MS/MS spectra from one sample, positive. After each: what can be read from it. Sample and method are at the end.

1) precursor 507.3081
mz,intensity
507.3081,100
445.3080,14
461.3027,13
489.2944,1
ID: Best ion formula, uncertain: C30H44NaO5+. It comes off at 456 s.
Peak assignments: 445.3080 C29H42NaO2+ loss of CH2O3 | 461.3027 C29H42NaO3+ loss of CH2O2 | 507.3081 precursor

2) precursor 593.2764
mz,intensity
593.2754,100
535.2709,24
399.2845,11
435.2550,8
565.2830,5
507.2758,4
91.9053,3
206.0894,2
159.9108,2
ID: Mass differences fit CO to 565.2830, C3H2O3 to 507.2758. It comes off at 467 s.

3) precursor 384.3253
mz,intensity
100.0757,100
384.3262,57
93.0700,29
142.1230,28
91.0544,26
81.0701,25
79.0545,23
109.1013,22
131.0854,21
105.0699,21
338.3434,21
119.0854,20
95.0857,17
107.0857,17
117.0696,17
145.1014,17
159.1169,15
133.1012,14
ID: Best ion formula, uncertain: C26H42NO+. A better scan would help confirm this. It comes off at 473 s.
Peak assignments: 79.0545 C6H7+ | 81.0701 C6H9+ | 91.0544 C7H7+ | 93.0700 C7H9+ | 95.0857 C7H11+ | 100.0757 C5H10NO+ | 105.0699 C8H9+ | 107.0857 C8H11+ | 109.1013 C8H13+ | 117.0696 C9H9+ | 119.0854 C9H11+ | 131.0854 C10H11+ | 133.1012 C10H13+ | 142.1230 C8H16NO+ | 145.1014 C11H13+ | 159.1169 C12H15+ | 384.3262 precursor

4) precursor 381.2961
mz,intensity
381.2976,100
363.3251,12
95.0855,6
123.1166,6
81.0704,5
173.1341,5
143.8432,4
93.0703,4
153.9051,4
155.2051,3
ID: The ion is C21H42NaO4+. This ion alone may not settle the call. It comes off at 473 s.

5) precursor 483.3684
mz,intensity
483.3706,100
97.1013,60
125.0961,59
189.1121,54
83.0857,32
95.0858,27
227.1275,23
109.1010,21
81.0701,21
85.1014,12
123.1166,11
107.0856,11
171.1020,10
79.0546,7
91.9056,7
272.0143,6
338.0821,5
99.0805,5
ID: Best ion formula, uncertain: C28H51O6+. It comes off at 478 s.
Peak assignments: 79.0546 C6H7+ | 81.0701 C6H9+ | 83.0857 C6H11+ | 85.1014 C6H13+ | 95.0858 C7H11+ | 97.1013 C7H13+ | 99.0805 C6H11O+ | 107.0856 C8H11+ | 109.1010 C8H13+ | 123.1166 C9H15+ | 125.0961 C8H13O+ | 171.1020 C9H15O3+ | 189.1121 C9H17O4+ | 227.1275 C12H19O4+ | 483.3706 precursor

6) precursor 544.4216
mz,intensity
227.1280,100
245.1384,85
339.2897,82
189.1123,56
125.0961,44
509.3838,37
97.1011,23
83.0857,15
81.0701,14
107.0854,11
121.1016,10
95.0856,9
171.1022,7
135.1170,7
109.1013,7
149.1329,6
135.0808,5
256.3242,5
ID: Best ion formula, uncertain: C30H58NO7+. It comes off at 483 s.
Peak assignments: 81.0701 C6H9+ | 83.0857 C6H11+ | 95.0856 C7H11+ | 97.1011 C7H13+ | 107.0854 C8H11+ | 109.1013 C8H13+ | 121.1016 C9H13+ | 125.0961 C8H13O+ | 135.0808 C9H11O+ | 135.1170 C10H15+ | 149.1329 C11H17+ | 171.1022 C9H15O3+ | 189.1123 C9H17O4+ | 227.1280 C12H19O4+ | 245.1384 C12H21O5+ | 339.2897 C21H39O3+ | 509.3838 C30H53O6+ loss of H2O + NH3

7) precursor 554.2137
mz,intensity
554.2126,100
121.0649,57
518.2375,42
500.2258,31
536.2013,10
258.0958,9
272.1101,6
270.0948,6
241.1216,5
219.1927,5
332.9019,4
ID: Mass differences fit HCl to 518.2375. By mass alone: 121.0649 C8H9O+. It comes off at 485 s.

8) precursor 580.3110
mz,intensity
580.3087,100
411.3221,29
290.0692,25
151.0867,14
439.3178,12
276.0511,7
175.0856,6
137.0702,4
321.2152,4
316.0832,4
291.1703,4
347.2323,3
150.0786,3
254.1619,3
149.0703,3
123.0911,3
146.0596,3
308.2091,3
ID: By mass alone: 151.0867 C8H11N2O+, 123.0911 C7H11N2+. It comes off at 490 s.

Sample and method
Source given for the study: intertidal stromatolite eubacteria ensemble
Mass spectrometer: Q Exactive
Preparation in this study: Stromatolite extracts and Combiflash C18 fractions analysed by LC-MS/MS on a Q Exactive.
Setting: intertidal pool
Title: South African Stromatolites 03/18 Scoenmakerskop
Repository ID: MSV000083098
